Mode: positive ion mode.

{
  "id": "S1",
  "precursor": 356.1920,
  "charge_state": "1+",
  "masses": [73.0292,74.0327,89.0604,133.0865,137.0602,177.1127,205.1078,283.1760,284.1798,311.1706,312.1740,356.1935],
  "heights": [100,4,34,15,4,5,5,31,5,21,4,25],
  "ann": ["C3H5O2+","","C4H9O2+","C6H13O3+","C8H9O2+","C8H17O4+","C9H17O5+","C12H27O7+ (loss of C2H3NO2)","","","","C14H30NO9+ (precursor)"]
}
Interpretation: Ion C14H30NO9+, likely [M+NH4]+ of C14H26O9; structure open. Elutes at 563 s.
Chance of each structure for C14H26O9 [M+NH4]+: O=C(O)CCOCCOCCOCCOCCOCCC(=O)O 19%; O=COCCOCCOCCOCCOCCOCCOC=O (in silico) 14%; other 67%

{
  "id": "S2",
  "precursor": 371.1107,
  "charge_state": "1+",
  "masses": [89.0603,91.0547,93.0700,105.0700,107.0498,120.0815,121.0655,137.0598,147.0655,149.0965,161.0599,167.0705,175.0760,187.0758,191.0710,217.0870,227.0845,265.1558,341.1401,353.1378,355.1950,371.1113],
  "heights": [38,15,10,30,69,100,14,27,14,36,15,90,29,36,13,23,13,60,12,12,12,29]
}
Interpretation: Reads as calcium adduct ion (CaC12H24N2O7Na+). Elutes at 570 s.

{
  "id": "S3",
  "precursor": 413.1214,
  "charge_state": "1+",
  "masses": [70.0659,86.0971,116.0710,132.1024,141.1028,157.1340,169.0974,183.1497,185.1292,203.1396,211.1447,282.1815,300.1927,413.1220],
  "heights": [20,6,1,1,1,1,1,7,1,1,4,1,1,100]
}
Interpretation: Low-mass fragments fit 141.1028 C7H13N2O+, 86.0971 C5H12N+, 70.0659 C4H8N+. Commonly read as 86.0971 (leucine or isoleucine immonium), 70.0659 (proline immonium), though other structures fit. No formula scored well. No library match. Elutes at 573 s.

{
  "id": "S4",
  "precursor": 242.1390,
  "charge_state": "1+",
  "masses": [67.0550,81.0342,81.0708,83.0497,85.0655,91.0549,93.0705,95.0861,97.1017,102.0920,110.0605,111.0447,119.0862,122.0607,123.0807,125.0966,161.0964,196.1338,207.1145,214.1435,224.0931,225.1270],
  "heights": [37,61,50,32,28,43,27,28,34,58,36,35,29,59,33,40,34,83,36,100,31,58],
  "ann": ["C5H7+","C5H5O+","C6H9+","C5H7O+","C5H9O+","C7H7+","C7H9+","C7H11+","C7H13+","C5H12NO+","C6H8NO+","C6H7O2+","C9H11+","C7H8NO+","C8H11O+","C8H13O+","C11H13O+ (loss of CH7NO3)","C11H18NO2+ (loss of CH2O2)","","","",""]
}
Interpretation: Composition C12H20NO4+; not identified further. Elutes at 575 s.

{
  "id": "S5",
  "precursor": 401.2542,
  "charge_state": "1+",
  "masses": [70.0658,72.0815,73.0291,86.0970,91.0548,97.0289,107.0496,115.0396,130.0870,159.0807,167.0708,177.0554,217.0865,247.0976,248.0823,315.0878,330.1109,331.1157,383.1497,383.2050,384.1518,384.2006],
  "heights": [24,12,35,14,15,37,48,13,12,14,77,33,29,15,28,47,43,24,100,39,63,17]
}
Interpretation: Low-mass fragments fit 130.0870 C6H12NO2+, 115.0396 C5H7O3+, 107.0496 C7H7O+, 97.0289 C5H5O2+, 91.0548 C7H7+, 86.0970 C5H12N+, 73.0291 C3H5O2+, 72.0815 C4H10N+, 70.0658 C4H8N+. Commonly read as 70.0658 (proline immonium), though other structures fit. No formula scored well. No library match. Elutes at 577 s.

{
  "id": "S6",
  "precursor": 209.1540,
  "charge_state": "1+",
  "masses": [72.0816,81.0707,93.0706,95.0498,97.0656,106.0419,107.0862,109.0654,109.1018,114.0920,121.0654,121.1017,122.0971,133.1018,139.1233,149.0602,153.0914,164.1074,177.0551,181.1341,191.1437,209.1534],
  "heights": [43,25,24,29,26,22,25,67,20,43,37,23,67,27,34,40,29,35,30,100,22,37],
  "ann": ["","C6H9+","C7H9+","C6H7O+","C6H9O+","C7H6O+•","C8H11+","C7H9O+","C8H13+","","C8H9O+ (loss of C5H12O)","C9H13+ (loss of C4H8O2)","","C10H13+ (loss of C3H8O2)","","","C9H13O2+ (loss of C4H8)","","","","C13H19O+ (loss of H2O)","C13H21O2+ (precursor)"]
}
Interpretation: Ion C13H21O2+, likely [M+H]+ of C13H20O2; structure open. Elutes at 566 s.

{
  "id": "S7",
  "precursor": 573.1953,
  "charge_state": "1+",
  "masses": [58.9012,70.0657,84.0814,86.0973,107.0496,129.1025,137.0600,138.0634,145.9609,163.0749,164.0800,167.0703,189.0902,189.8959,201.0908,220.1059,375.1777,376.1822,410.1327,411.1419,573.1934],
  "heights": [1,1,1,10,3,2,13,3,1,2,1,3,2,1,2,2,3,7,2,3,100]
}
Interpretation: Low-mass fragments fit 129.1025 C6H13N2O+, 107.0496 C7H7O+, 86.0973 C5H12N+, 84.0814 C5H10N+, 70.0657 C4H8N+. Commonly read as 86.0973 (leucine or isoleucine immonium), though other structures fit. No formula scored well. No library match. Elutes at 577 s.

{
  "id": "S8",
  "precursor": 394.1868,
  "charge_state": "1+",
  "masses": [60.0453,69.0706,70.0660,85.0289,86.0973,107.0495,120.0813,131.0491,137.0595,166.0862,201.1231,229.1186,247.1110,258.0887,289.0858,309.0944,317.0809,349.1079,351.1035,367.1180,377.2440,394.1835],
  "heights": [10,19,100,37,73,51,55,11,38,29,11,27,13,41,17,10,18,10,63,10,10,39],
  "ann": ["","C5H9+","","C4H5O2+","","C7H7O+","","C9H7O+","C8H9O2+","","","","","","","","","","","","","C20H28NO7+ (precursor)"]
}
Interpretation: Composition C20H28NO7+; not identified further. A better scan would help confirm this. Elutes at 570 s.

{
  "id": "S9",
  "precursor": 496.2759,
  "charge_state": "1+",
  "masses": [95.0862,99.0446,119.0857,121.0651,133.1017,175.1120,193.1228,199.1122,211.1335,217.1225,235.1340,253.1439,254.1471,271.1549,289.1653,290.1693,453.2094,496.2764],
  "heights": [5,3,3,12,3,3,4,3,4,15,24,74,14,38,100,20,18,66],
  "ann": ["C7H11+","","","C8H9O+","","","","","C12H19O3+","","C14H19O3+","C14H21O4+","","C14H23O5+","C14H25O6+","","","C22H42NO11+ (precursor)"]
}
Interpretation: Ion C22H42NO11+, likely [M+NH4]+ of C22H38O11; structure open. Elutes at 571 s.

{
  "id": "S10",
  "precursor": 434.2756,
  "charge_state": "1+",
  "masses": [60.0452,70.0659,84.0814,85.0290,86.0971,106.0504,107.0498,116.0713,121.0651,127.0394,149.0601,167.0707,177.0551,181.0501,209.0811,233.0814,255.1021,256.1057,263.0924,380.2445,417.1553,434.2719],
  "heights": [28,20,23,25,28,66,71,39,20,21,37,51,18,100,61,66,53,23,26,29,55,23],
  "ann": ["C2H6NO+","C4H8N+","C5H10N+","C4H5O2+","C5H12N+","C3H8NO3+","C7H7O+","C5H10NO2+","C8H9O+","C6H7O3+","C9H9O2+","C9H11O3+","C10H9O3+","C9H9O4+","C11H13O4+","C13H13O4+","","","","C21H34NO5+ (loss of 3 H2O)","",""]
}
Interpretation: Ion C21H40NO8+, likely [M+H]+ of C21H39NO8; structure open. A better scan would help confirm this. Elutes at 573 s.

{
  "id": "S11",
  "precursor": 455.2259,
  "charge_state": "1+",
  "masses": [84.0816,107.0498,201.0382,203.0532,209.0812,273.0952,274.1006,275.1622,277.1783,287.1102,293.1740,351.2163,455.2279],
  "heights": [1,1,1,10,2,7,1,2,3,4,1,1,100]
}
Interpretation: Precursor loses C6H10O5 to 293.1740, C6H12O6 to 275.1622. Low-mass fragments fit 84.0816 C5H10N+. No formula scored well. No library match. Elutes at 578 s.

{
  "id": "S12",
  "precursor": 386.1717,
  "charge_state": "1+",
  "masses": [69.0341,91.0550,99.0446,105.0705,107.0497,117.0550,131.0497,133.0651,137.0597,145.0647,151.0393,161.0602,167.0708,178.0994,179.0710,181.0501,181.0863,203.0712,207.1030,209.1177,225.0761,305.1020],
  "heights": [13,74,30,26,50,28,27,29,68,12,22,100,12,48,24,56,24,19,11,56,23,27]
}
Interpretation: Low-mass fragments fit 133.0651 C9H9O+, 117.0550 C5H9O3+, 107.0497 C7H7O+, 105.0705 C8H9+, 99.0446 C5H7O2+, 91.0550 C7H7+, 69.0341 C4H5O+. Commonly read as 91.0550 (benzyl or tropylium), though other structures fit. No formula scored well. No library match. Elutes at 577 s.

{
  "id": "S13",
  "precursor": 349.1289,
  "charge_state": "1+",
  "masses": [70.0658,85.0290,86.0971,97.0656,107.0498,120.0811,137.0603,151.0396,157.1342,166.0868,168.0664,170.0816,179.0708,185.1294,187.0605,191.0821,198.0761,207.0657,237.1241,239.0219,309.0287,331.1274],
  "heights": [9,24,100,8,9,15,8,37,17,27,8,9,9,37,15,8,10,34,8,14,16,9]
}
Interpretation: Low-mass fragments fit 168.0664 C8H10NO3+, 157.1342 C8H17N2O+, 120.0811 C8H10N+, 107.0498 C7H7O+, 97.0656 C6H9O+, 86.0971 C5H12N+, 85.0290 C4H5O2+, 70.0658 C4H8N+. Commonly read as 120.0811 (phenylalanine immonium), 86.0971 (leucine or isoleucine immonium), though other structures fit. No formula scored well. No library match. Elutes at 561 s.

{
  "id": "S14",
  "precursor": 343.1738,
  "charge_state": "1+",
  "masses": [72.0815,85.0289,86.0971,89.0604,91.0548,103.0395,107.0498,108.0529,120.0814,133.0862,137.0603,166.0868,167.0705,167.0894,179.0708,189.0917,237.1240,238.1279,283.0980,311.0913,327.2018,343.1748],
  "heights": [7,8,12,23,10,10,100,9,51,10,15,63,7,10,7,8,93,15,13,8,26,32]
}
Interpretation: Low-mass fragments fit 133.0862 C6H13O3+, 120.0814 C8H10N+, 107.0498 C7H7O+, 103.0395 C4H7O3+, 91.0548 C7H7+, 89.0604 C4H9O2+, 86.0971 C5H12N+, 85.0289 C4H5O2+, 72.0815 C4H10N+. Commonly read as 120.0814 (phenylalanine immonium), 89.0604 (polyethylene glycol unit), though other structures fit. No formula scored well. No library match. Elutes at 576 s.

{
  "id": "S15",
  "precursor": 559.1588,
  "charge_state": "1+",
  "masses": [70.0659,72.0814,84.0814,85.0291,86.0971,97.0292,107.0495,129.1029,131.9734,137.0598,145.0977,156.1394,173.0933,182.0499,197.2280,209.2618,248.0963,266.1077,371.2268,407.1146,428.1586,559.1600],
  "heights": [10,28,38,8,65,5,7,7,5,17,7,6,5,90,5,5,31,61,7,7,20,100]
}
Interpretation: Low-mass fragments fit 173.0933 C7H13N2O3+, 156.1394 C9H18NO+, 145.0977 C6H13N2O2+, 129.1029 C6H13N2O+, 107.0495 C7H7O+, 97.0292 C5H5O2+, 86.0971 C5H12N+, 85.0291 C4H5O2+, 84.0814 C5H10N+, 72.0814 C4H10N+, 70.0659 C4H8N+. Commonly read as 86.0971 (leucine or isoleucine immonium), 84.0814 (lysine or pipecolate immonium), though other structures fit. No formula scored well. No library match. Elutes at 564 s.

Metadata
Organism or sample type: Cyrtopodium glutiniferum
Acquired on: Q Exactive Plus
Study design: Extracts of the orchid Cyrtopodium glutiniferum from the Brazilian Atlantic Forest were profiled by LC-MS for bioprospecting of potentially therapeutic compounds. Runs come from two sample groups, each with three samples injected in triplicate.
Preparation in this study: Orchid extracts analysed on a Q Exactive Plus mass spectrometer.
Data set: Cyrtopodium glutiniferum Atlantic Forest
